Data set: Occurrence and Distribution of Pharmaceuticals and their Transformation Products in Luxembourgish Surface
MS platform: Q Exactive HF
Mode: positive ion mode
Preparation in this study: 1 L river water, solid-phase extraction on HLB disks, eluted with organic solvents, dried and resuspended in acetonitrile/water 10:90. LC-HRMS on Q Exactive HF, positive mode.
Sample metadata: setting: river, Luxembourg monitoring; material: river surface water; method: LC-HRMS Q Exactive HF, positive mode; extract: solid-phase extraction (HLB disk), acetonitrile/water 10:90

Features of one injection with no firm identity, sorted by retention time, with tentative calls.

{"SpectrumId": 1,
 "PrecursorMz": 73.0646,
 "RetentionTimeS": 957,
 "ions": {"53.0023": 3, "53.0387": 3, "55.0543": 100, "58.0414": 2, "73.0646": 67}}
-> Likely formula C4H8O ([M+H]+, ion C4H9O+). Class: Organooxygen compounds. (p = 0.95).
Peaks:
73.0646 C4H9O+ (precursor)
55.0543 C4H7+ (loss of H2O)
Ranked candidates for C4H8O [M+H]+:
Butanone, CCC(C)=O (0.47)
2-methylpropanal, CC(C)C=O (0.11)
something else (0.42)

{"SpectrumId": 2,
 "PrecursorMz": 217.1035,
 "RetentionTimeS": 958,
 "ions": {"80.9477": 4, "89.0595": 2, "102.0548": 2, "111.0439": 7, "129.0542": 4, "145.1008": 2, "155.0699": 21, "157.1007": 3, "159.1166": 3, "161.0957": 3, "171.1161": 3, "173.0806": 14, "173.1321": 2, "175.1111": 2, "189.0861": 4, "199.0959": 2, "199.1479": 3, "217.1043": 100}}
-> Low-mass fragments fit 173.0806 C8H13O4+, 171.1161 C13H15+, 159.1166 C12H15+, 157.1007 C12H13+, 145.1008 C11H13+, 89.0595 C4H9O2+.

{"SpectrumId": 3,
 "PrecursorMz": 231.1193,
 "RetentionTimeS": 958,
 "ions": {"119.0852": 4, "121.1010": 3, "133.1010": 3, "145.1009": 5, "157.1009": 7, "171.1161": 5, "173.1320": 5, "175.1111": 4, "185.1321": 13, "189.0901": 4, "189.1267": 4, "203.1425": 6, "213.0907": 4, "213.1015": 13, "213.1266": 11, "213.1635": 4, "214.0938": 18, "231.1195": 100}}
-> Losses from the precursor: NH3 to 214.0938. Low-mass fragments fit 173.1320 C13H17+, 171.1161 C13H15+, 157.1009 C12H13+, 145.1009 C11H13+, 133.1010 C10H13+, 121.1010 C9H13+, 119.0852 C9H11+.

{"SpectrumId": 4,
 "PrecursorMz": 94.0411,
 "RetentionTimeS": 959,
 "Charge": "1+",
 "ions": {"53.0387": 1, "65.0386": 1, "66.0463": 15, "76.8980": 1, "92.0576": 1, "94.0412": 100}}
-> Losses from the precursor: CO to 66.0463. Low-mass fragments fit 65.0386 C5H5+, 53.0387 C4H5+.

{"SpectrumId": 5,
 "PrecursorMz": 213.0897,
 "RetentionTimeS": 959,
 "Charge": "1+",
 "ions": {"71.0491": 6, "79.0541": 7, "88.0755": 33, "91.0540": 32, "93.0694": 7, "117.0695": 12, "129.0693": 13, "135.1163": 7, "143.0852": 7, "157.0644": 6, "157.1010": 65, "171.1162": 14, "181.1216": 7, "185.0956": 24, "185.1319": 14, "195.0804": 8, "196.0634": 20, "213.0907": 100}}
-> Likely formula C14H12O2 ([M+H]+, ion C14H13O2+). (p = 0.73).
Peaks:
213.0907 C14H13O2+ (precursor)
195.0804 C14H11O+ (loss of H2O)
185.0956 C13H13O+ (loss of CO)
157.1010 C12H13+ (loss of C2O2)
157.0644 C11H9O+ (loss of C3H4O)
143.0852 C11H11+ (loss of C3H2O2)
129.0693 C10H9+ (loss of C4H4O2)
117.0695 C9H9+ (loss of C5H4O2)
93.0694 C7H9+
91.0540 C7H7+
79.0541 C6H7+
71.0491 C4H7O+

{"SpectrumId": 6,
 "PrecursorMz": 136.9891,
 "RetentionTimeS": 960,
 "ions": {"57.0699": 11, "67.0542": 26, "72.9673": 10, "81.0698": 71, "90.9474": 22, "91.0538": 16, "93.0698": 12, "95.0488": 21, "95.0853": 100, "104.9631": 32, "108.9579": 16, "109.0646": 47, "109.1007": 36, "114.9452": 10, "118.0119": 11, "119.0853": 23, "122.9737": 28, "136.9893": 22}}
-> Probably not a sample metabolite as such: iron adduct ion, FeC2H9O3+. This scan alone may not settle the call. (p = 0.95)

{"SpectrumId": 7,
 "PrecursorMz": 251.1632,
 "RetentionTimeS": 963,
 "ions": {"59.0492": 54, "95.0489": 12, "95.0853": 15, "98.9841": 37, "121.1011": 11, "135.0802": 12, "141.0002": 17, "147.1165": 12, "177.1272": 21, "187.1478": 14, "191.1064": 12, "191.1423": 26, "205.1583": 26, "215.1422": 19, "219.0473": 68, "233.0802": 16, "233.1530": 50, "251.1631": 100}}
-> Likely formula C15H22O3 ([M+H]+, ion C15H23O3+). (p = 0.90).
Peaks:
251.1631 C15H23O3+ (precursor)
233.1530 C15H21O2+ (loss of H2O)
215.1422 C15H19O+ (loss of 2 H2O)
205.1583 C14H21O+ (loss of CH2O2)
191.1423 C13H19O+ (loss of C2H4O2)
191.1064 C12H15O2+ (loss of C3H8O)
187.1478 C14H19+ (loss of CH2O2 + H2O)
177.1272 C12H17O+ (loss of C3H6O2)
147.1165 C11H15+
135.0802 C9H11O+
121.1011 C9H13+
95.0853 C7H11+
95.0489 C6H7O+
59.0492 C3H7O+

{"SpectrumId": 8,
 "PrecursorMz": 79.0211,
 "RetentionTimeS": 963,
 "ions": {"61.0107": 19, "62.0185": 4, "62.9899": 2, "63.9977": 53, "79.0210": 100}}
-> Best structure, with high confidence: Dimethyl sulfoxide, C[S+](C)[O-] (C2H6OS, [M+H]+). (p = 0.90).
Peaks:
79.0210 C2H7OS+ (precursor)
61.0107 C2H5S+ (loss of H2O)
Ranked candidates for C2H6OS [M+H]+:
Dimethyl sulfoxide, C[S+](C)[O-] (0.90)
something else (0.10)
